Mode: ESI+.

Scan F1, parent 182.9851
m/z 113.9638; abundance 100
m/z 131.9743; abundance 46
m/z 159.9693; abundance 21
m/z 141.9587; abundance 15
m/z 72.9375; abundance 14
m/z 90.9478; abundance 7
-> Likely inorganic or metal-containing ion. Estimated probability 0.80. RT 4.3 min.

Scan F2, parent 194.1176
m/z 194.1177; abundance 100; annotation precursor
m/z 135.0441; abundance 50; annotation C8H7O2+ (C3H9N lost)
m/z 58.0657; abundance 15; annotation C3H8N+ (C8H8O2 lost)
m/z 133.0649; abundance 5; annotation C9H9O+ (C2H7NO lost)
m/z 89.0598; abundance 3
m/z 111.9684; abundance 3
m/z 107.0493; abundance 3; annotation C7H7O+ (C4H9NO lost)
m/z 130.0173; abundance 2
-> [M]+ of C11H16NO2; best candidate, uncertain: (4-carboxyphenyl)methyl-trimethylazanium, C[N+](C)(C)Cc1ccc(C(=O)O)cc1. Estimated probability 0.55. RT 4.3 min.
Candidates for C11H16NO2 [M]+, with the chance of each: (4-carboxyphenyl)methyl-trimethylazanium, C[N+](C)(C)Cc1ccc(C(=O)O)cc1, p=0.55; (3-carboxyphenyl)methyl-trimethylazanium, C[N+](C)(C)Cc1cccc(C(=O)O)c1, p=0.06; other, p=0.39

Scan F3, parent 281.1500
m/z 91.0543; abundance 100; annotation C7H7+ (C7H14N2O4 lost)
m/z 129.0698; abundance 36; annotation C10H9+ (C4H12N2O4 lost)
m/z 117.0700; abundance 31; annotation C9H9+ (C5H12N2O4 lost)
m/z 105.0336; abundance 31; annotation C7H5O+ (C7H16N2O3 lost)
m/z 131.0858; abundance 29; annotation C10H11+ (C4H10N2O4 lost)
m/z 133.0648; abundance 26; annotation C9H9O+ (C5H12N2O3 lost)
m/z 119.0856; abundance 18; annotation C9H11+ (C5H10N2O4 lost)
m/z 219.1176; abundance 18
m/z 234.9614; abundance 18
m/z 167.0857; abundance 12; annotation C13H11+ (CH10N2O4 lost)
m/z 216.9507; abundance 12
m/z 84.9597; abundance 11
m/z 109.1012; abundance 6; annotation C8H13+ (C6H8N2O4 lost)
m/z 107.0491; abundance 6; annotation C7H7O+ (C7H14N2O3 lost)
-> Tentative composition C14H21N2O4+. The call may need more than this one scan. Estimated probability 0.66. RT 4.2 min.

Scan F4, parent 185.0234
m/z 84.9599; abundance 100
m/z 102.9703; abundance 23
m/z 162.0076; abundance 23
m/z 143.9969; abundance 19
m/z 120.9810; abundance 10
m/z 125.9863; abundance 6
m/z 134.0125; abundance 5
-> Probably not a sample metabolite as such: calcium adduct ion, CaC5H9N2O3+. Estimated probability 0.93. RT 4.2 min.

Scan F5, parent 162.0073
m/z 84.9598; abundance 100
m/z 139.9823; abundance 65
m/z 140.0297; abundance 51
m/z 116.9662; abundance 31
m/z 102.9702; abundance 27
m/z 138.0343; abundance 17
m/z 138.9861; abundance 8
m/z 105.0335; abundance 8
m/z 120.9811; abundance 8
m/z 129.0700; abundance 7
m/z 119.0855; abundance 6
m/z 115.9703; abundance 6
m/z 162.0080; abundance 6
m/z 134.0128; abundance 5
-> Likely inorganic or metal-containing ion. Estimated probability 0.80. RT 4.2 min.

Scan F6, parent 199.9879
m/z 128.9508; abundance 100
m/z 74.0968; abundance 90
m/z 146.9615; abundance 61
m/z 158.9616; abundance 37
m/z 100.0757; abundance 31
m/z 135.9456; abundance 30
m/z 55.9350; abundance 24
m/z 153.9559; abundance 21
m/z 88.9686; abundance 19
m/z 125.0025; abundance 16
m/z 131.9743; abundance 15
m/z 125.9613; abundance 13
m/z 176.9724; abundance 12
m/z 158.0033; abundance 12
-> Likely inorganic or metal-containing ion. Estimated probability 0.80. RT 4.3 min.

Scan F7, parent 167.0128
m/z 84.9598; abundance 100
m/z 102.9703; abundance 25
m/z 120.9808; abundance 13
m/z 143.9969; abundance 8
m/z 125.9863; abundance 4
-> Likely inorganic or metal-containing ion. Estimated probability 0.80. RT 4.2 min.

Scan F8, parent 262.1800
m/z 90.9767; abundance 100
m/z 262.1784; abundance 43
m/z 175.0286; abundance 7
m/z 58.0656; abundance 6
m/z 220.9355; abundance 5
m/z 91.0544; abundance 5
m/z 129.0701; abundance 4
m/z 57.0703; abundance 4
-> Tentative composition C16H24NO2+. This ion alone may not settle the call. Much of the strong signal is not assigned to this ion. RT 4.2 min.

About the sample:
Organism or sample type: Homo sapiens
Instrument: Q Exactive
Study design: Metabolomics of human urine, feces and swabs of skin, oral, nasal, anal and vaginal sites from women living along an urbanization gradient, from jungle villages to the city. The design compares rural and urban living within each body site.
Run type: standard
Method: C18 positive ESI, Q Exactive
Material: standard mix of compounds
Dataset: Amerindians UrbanizationGradient
Tags: feces, urine, skin, urban
